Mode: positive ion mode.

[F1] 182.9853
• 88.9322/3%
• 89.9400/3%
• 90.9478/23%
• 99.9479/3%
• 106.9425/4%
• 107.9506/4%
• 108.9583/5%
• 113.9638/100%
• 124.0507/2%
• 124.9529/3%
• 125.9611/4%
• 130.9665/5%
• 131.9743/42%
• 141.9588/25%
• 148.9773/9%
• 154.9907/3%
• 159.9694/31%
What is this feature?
Reads as inorganic or metal-containing ion. RT 4.7 min.

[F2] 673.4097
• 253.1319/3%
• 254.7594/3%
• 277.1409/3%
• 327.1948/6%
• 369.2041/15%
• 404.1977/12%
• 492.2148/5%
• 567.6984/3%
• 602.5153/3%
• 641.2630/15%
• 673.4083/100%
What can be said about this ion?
Ion formula probably C37H57N2O9+. This scan alone may not settle the call. RT 4.8 min.

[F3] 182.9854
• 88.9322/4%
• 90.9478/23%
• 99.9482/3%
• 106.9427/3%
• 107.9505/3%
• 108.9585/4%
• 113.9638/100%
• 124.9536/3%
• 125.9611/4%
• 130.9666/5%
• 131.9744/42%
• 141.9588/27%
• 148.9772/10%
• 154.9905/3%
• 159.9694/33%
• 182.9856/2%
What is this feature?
Reads as iron adduct ion (FeC5H7N2O2+). RT 4.8 min.

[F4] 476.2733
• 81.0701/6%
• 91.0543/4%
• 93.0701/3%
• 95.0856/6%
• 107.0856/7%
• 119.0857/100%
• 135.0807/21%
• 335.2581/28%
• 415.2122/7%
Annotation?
By mass alone: 135.0807 C9H11O+, 119.0857 C9H11+, 107.0856 C8H11+, 95.0856 C7H11+, 81.0701 C6H9+. Tentative formulas, best first: C23H39N3NaO6+ 0.08. RT 4.8 min.

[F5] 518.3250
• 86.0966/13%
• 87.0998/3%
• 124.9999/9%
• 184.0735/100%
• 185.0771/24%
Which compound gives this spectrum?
Probably LPC 18:3, C26H48NO7P, as [M+H]+. RT 4.8 min.

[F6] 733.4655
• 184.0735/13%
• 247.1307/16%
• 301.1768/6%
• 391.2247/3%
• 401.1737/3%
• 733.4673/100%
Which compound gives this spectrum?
Tentative formulas, best first: C43H66NaO8+ 0.23. RT 4.9 min.

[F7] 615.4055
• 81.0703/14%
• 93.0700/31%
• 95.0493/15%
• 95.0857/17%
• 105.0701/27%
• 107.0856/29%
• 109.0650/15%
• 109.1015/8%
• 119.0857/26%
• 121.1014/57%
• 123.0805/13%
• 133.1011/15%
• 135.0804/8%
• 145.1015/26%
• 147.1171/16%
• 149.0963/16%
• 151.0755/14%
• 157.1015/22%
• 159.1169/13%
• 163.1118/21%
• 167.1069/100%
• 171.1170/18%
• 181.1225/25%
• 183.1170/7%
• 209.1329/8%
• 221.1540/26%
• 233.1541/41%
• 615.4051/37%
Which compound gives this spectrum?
Ion formula probably C40H55O5+. RT 4.9 min.

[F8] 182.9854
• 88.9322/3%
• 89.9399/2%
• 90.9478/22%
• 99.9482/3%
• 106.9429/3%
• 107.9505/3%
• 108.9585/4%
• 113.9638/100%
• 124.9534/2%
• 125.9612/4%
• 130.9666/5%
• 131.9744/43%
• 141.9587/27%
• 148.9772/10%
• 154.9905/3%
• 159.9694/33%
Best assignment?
Reads as iron adduct ion (FeC5H7N2O2+). RT 4.9 min.

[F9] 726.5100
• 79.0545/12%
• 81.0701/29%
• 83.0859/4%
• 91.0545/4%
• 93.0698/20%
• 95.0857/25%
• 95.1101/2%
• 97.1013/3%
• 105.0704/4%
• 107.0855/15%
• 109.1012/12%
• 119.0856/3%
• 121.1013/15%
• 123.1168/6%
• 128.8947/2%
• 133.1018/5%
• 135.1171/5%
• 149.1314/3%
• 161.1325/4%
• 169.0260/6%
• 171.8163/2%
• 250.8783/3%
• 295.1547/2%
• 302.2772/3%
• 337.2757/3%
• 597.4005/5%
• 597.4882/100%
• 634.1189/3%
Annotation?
[M+NH4]+ of C40H69O8P; a weak lead is CCC=CCC=CCC=CCCCCCCCC(=O)OC(COC(=O)CCCCCCCC=CCC=CCCCCC)COP(=O)(O)OC or something close to it. Likely class: Glycerophospholipids. RT 4.9 min.
Chance of each structure for C40H69O8P [M+NH4]+: CCC=CCC=CCC=CCCCCCCCC(=O)OC(COC(=O)CCCCCCCC=CCC=CCCCCC)COP(=O)(O)OC (0.65); CCC=CCC=CCC=CCCCCCCCCCC(=O)OC(COC(=O)CCCCCCCC=CCC=CCCC)COP(=O)(O)OC (0.04); other (0.31)

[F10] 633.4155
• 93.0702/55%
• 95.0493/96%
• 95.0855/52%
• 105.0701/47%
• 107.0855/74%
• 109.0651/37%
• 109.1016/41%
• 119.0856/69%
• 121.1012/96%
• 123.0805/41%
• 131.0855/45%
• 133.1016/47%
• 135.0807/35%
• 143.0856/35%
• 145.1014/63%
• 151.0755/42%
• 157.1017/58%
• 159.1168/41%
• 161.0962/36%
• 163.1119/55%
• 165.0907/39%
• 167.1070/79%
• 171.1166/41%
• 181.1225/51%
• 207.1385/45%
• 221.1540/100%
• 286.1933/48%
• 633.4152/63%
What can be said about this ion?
Ion formula probably C40H57O6+. RT 4.9 min.

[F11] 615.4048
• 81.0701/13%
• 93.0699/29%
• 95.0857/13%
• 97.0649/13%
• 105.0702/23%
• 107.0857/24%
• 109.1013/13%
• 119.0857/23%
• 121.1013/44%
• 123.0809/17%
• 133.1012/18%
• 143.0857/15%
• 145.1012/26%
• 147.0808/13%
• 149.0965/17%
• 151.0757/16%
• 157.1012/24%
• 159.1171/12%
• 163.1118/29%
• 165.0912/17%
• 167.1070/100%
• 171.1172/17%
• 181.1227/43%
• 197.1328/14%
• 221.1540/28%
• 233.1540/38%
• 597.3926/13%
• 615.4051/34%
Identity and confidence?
Neutral losses: H2O to 597.3926. Ion formula probably C40H55O5+. RT 5.0 min.

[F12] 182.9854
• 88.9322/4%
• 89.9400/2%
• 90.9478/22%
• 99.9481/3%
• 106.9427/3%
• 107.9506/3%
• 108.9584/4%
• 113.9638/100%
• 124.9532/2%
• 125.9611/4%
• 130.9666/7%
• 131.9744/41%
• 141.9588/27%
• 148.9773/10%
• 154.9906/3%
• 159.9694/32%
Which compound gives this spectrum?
Reads as inorganic or metal-containing ion. RT 5.0 min.

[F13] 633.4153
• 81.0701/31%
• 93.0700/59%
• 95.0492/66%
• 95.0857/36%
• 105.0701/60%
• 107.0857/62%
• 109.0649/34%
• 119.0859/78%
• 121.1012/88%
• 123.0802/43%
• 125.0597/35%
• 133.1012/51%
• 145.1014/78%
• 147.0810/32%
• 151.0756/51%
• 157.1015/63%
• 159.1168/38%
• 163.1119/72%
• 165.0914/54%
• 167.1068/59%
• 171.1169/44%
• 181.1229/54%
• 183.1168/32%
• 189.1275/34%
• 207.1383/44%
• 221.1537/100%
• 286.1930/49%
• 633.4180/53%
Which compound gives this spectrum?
Ion formula probably C40H57O6+. RT 5.0 min.

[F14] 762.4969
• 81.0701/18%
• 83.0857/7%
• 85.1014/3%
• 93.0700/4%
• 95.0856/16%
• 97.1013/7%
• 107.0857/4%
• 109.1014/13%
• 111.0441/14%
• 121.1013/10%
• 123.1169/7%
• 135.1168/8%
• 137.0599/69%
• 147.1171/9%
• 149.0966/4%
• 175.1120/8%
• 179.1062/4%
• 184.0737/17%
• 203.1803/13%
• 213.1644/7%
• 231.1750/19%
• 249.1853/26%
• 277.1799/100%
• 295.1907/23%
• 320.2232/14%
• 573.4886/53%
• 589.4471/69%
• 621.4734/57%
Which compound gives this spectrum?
By mass alone: 147.1171 C11H15+, 135.1168 C10H15+, 121.1013 C9H13+, 111.0441 C6H7O2+, 109.1014 C8H13+, 95.0856 C7H11+, 83.0857 C6H11+, 81.0701 C6H9+. RT 5.0 min.

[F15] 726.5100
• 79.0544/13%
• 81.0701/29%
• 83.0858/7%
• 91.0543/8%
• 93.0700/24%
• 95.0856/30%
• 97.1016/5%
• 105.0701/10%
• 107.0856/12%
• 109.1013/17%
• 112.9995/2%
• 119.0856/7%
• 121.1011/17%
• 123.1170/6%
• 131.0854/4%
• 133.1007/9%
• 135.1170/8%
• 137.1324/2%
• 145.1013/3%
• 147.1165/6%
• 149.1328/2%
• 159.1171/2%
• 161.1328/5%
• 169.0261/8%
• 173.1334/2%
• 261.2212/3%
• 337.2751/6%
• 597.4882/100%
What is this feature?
[M+NH4]+ of C40H69O8P; a weak lead is CCC=CCC=CCC=CCCCCCCCC(=O)OC(COC(=O)CCCCCCCC=CCC=CCCCCC)COP(=O)(O)OC or something close to it. Likely class: Glycerophospholipids. RT 5.0 min.
Chance of each structure for C40H69O8P [M+NH4]+: CCC=CCC=CCC=CCCCCCCCC(=O)OC(COC(=O)CCCCCCCC=CCC=CCCCCC)COP(=O)(O)OC (0.66); CCC=CCC=CCC=CCCCCCCCCCC(=O)OC(COC(=O)CCCCCCCC=CCC=CCCC)COP(=O)(O)OC (0.04); other (0.30)

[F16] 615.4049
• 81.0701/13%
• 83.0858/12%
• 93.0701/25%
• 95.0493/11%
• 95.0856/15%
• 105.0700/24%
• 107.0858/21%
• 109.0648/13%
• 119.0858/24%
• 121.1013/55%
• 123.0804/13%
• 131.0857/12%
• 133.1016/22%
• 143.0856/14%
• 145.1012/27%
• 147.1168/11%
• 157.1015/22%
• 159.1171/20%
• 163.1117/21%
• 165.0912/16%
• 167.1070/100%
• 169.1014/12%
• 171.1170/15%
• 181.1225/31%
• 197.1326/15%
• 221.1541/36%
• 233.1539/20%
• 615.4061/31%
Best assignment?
Ion formula probably C40H55O5+. RT 5.1 min.

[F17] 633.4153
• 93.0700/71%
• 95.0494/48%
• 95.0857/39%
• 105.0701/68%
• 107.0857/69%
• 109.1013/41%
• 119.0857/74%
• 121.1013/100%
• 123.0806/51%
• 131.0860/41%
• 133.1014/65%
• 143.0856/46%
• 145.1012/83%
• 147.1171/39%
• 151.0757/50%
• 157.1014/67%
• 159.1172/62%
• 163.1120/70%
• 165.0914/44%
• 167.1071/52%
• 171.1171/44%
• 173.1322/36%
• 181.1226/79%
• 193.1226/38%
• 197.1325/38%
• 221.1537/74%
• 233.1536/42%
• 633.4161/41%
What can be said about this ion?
Ion formula probably C40H57O6+. RT 5.1 min.

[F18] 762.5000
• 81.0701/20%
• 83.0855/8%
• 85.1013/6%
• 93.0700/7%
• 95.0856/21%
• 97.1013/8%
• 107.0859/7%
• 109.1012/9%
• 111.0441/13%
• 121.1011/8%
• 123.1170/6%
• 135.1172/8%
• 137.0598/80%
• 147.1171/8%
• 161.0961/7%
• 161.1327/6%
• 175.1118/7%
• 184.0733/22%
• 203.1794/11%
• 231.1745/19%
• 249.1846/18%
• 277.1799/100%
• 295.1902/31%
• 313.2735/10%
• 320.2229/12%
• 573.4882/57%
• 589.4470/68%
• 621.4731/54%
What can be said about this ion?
By mass alone: 135.1172 C10H15+, 121.1011 C9H13+, 111.0441 C6H7O2+, 109.1012 C8H13+, 97.1013 C7H13+, 95.0856 C7H11+, 83.0855 C6H11+, 81.0701 C6H9+. RT 5.2 min.

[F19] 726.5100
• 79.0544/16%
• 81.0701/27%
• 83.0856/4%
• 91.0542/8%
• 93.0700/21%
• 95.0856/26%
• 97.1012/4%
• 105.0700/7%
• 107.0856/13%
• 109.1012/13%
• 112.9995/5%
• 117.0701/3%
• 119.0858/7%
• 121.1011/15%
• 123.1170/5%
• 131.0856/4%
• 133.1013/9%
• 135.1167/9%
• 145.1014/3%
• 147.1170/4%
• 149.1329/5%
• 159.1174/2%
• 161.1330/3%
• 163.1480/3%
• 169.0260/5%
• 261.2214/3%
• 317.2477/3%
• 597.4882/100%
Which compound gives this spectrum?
[M+NH4]+ of C40H69O8P; a weak lead is CCC=CCC=CCC=CCCCCCCCC(=O)OC(COC(=O)CCCCCCCC=CCC=CCCCCC)COP(=O)(O)OC or something close to it. Likely class: Glycerophospholipids. RT 5.2 min.
Chance of each structure for C40H69O8P [M+NH4]+: CCC=CCC=CCC=CCCCCCCCC(=O)OC(COC(=O)CCCCCCCC=CCC=CCCCCC)COP(=O)(O)OC (0.66); CCC=CCC=CCC=CCCCCCCCCCC(=O)OC(COC(=O)CCCCCCCC=CCC=CCCC)COP(=O)(O)OC (0.04); other (0.30)

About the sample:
Organism or sample type: Cucumis melo (melon)
MS platform: Q Exactive
Sample metadata: material: leaves; treatment: co-inoculation Pseudomonas chlororaphis 1606 + Bacillus subtilis 3610; time: 5 days
Dataset: bacterized leaves
Keywords: Leaves changes after bacterization
